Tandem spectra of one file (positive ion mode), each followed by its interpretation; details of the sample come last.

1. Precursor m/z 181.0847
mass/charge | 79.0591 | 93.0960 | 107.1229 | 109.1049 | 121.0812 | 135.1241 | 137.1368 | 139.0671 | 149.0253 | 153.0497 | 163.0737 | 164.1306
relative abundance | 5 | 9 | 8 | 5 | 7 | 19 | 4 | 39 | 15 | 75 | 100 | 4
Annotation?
Best ion formula, uncertain: C10H13O3+. This scan alone may not settle the call. Some main peaks are unassigned, so the spectrum may be mixed. Retention time: 11.2 min.

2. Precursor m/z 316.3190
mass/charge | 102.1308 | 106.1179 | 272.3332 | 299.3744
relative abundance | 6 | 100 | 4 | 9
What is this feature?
Best ion formula, uncertain: C19H42NO2+. This scan alone may not settle the call. Some main peaks are unassigned, so the spectrum may be mixed. Retention time: 11.2 min.

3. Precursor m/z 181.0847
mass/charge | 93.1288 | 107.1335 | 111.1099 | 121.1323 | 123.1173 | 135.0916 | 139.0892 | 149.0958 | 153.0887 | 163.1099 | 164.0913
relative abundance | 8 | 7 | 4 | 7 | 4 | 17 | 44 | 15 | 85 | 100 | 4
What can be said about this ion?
Best ion formula, uncertain: C10H13O3+. This scan alone may not settle the call. Some main peaks are unassigned, so the spectrum may be mixed. Retention time: 11.2 min.

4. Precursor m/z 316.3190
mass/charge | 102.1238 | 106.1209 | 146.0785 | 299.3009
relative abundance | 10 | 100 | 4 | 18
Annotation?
Best ion formula, uncertain: C19H42NO2+. This scan alone may not settle the call. Some main peaks are unassigned, so the spectrum may be mixed. Retention time: 11.2 min.

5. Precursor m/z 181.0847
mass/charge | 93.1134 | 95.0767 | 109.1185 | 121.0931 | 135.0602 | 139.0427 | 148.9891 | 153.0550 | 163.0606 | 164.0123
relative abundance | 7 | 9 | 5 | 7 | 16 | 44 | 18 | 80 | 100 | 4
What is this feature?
Best ion formula, uncertain: C10H13O3+. This scan alone may not settle the call. Some main peaks are unassigned, so the spectrum may be mixed. Retention time: 11.2 min.

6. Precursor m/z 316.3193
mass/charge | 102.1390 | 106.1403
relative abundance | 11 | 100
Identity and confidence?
Best ion formula, uncertain: C19H42NO2+. This scan alone may not settle the call. Some main peaks are unassigned, so the spectrum may be mixed. Retention time: 11.2 min.

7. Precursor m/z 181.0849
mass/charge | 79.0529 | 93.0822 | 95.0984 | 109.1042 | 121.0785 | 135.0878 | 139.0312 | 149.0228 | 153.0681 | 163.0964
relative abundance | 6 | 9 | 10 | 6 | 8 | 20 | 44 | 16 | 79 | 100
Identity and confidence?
Best ion formula, uncertain: C10H13O3+. This scan alone may not settle the call. Some main peaks are unassigned, so the spectrum may be mixed. Retention time: 11.2 min.

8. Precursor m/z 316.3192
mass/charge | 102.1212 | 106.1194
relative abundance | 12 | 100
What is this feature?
Best ion formula, uncertain: C19H42NO2+. This scan alone may not settle the call. Some main peaks are unassigned, so the spectrum may be mixed. Retention time: 11.2 min.

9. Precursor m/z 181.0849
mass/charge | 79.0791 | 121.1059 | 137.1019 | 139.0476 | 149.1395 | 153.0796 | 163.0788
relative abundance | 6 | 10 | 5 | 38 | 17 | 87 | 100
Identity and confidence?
Best ion formula, uncertain: C10H13O3+. This scan alone may not settle the call. Some main peaks are unassigned, so the spectrum may be mixed. Retention time: 11.3 min.

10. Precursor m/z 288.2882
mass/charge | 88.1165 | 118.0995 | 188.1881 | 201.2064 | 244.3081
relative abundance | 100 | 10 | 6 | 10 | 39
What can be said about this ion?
Best ion formula, uncertain: C17H38NO2+. This scan alone may not settle the call. Some main peaks are unassigned, so the spectrum may be mixed. Retention time: 11.3 min.

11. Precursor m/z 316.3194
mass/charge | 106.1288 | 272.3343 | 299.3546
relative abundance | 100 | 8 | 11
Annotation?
Best ion formula, uncertain: C19H42NO2+. This scan alone may not settle the call. Some main peaks are unassigned, so the spectrum may be mixed. Retention time: 11.3 min.

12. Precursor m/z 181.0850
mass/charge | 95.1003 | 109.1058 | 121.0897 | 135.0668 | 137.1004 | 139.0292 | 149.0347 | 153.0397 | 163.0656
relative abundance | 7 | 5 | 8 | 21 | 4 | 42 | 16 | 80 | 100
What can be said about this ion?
Best ion formula, uncertain: C10H13O3+. This scan alone may not settle the call. Some main peaks are unassigned, so the spectrum may be mixed. Retention time: 11.3 min.

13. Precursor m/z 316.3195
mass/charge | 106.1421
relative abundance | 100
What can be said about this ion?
Best ion formula, uncertain: C19H42NO2+. This scan alone may not settle the call. Some main peaks are unassigned, so the spectrum may be mixed. Retention time: 11.3 min.

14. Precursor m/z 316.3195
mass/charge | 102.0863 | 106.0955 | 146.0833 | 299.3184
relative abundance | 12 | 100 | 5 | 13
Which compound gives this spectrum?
Best ion formula, uncertain: C19H42NO2+. This scan alone may not settle the call. Some main peaks are unassigned, so the spectrum may be mixed. Retention time: 11.3 min.

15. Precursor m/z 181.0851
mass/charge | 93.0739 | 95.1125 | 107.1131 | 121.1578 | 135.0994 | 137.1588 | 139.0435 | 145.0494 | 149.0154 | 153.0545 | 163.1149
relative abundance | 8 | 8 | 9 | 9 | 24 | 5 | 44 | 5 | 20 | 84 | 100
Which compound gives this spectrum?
Best ion formula, uncertain: C10H13O3+. This scan alone may not settle the call. Some main peaks are unassigned, so the spectrum may be mixed. Retention time: 11.3 min.

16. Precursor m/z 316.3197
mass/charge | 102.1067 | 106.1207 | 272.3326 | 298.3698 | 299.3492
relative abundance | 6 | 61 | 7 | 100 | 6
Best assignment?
Best ion formula, uncertain: C19H42NO2+. This scan alone may not settle the call. Some main peaks are unassigned, so the spectrum may be mixed. Retention time: 11.3 min.

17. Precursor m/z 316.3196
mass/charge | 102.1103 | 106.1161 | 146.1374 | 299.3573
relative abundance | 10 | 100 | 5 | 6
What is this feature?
Best ion formula, uncertain: C19H42NO2+. This scan alone may not settle the call. Some main peaks are unassigned, so the spectrum may be mixed. Retention time: 11.3 min.

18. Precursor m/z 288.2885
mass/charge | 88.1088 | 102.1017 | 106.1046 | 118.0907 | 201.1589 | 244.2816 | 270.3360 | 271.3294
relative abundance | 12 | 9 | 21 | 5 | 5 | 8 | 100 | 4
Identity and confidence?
Best ion formula, uncertain: C17H38NO2+. This scan alone may not settle the call. Some main peaks are unassigned, so the spectrum may be mixed. Retention time: 11.3 min.

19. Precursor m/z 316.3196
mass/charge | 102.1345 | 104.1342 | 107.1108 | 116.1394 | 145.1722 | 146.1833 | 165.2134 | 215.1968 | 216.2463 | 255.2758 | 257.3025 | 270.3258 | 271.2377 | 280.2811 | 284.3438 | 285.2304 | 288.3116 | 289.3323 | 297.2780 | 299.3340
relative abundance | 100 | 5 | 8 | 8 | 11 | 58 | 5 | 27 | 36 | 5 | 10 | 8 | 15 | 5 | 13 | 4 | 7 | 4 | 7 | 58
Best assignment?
Best ion formula, uncertain: C19H42NO2+. This scan alone may not settle the call. Some main peaks are unassigned, so the spectrum may be mixed. Retention time: 11.3 min.

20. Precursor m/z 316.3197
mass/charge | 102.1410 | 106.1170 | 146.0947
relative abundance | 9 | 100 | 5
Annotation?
Best ion formula, uncertain: C19H42NO2+. This scan alone may not settle the call. Some main peaks are unassigned, so the spectrum may be mixed. Retention time: 11.3 min.

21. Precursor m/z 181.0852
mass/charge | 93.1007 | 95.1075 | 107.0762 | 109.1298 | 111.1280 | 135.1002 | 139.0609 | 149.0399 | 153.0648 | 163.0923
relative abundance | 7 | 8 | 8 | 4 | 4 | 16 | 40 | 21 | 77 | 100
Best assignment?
Best ion formula, uncertain: C10H13O3+. This scan alone may not settle the call. Some main peaks are unassigned, so the spectrum may be mixed. Retention time: 11.4 min.

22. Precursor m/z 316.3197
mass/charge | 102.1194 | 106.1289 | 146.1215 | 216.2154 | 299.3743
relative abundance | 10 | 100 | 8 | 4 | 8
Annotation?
Best ion formula, uncertain: C19H42NO2+. This scan alone may not settle the call. Some main peaks are unassigned, so the spectrum may be mixed. Retention time: 11.4 min.

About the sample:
Sample origin: Homo sapiens
Mass spectrometer: LTQ Orbitrap Velos (Thermo Scientific)
Sample: material: maternal plasma
Project: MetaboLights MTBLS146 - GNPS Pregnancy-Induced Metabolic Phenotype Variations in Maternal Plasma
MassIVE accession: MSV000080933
